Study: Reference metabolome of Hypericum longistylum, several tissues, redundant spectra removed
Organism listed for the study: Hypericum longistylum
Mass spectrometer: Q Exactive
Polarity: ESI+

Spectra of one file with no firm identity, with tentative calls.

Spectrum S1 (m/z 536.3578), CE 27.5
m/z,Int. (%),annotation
57.0707,30,C4H9+
69.0706,8,C5H9+
81.0704,6,C6H9+
83.0133,17,C4H3O2+
93.0703,13,C7H9+
105.0702,14,C8H9+
121.1014,85,C9H13+
145.1010,11,C11H13+
163.1120,7,C11H15O+
173.0962,23,C12H13O+
201.0909,12,C13H13O2+
229.0859,28,C14H13O3+
229.1212,14,
243.1379,29,C16H19O2+
271.1327,100,C17H19O3+
289.1433,28,C17H21O4+
299.0620,9,
303.1594,26,C18H23O4+
339.1948,11,
355.1884,6,
373.2008,29,
405.2271,45,C23H33O6+
Result: Best ion formula, uncertain: C30H50NO7+.

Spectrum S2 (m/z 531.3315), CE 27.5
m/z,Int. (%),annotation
57.0707,57,C4H9+
67.0550,100,C5H7+
69.0706,69,C5H9+
79.0547,60,C6H7+
81.0704,85,C6H9+
91.0547,67,C7H7+
93.0702,95,C7H9+
95.0860,70,C7H11+
105.0338,74,C7H5O+
105.0701,59,C8H9+
107.0859,51,C8H11+
121.1014,56,C9H13+
133.1008,43,C10H13+
135.1167,56,C10H15+
179.1429,60,C12H19O+
217.0857,64,C13H13O3+
235.0948,38,
277.2163,40,C18H29O2+
291.1578,52,
355.1903,46,C22H27O4+
411.2529,59,C26H35O4+
429.2612,41,
Result: Best ion formula, uncertain: C31H47O7+.

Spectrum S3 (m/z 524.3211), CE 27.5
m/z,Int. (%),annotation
57.0707,100,C4H9+
70.0200,30,
85.0654,13,C5H9O+
105.0702,27,C8H9+
145.1009,17,C11H13+
147.1164,11,C11H15+
173.0960,13,C12H13O+
175.1116,22,C12H15O+
195.1167,18,C15H15+
197.1322,15,C15H17+
213.1286,25,C15H17O+
241.1230,12,C16H17O2+
255.1367,11,
259.0967,12,C15H15O4+
269.1156,11,
273.1478,27,C17H21O3+
281.1886,11,
301.1435,12,
341.2106,13,
385.1990,23,
403.2108,64,
421.2215,82,C23H33O7+
Result: C28H46NO8+; most likely C28H42O8 as [M+NH4]+. No structure assigned.
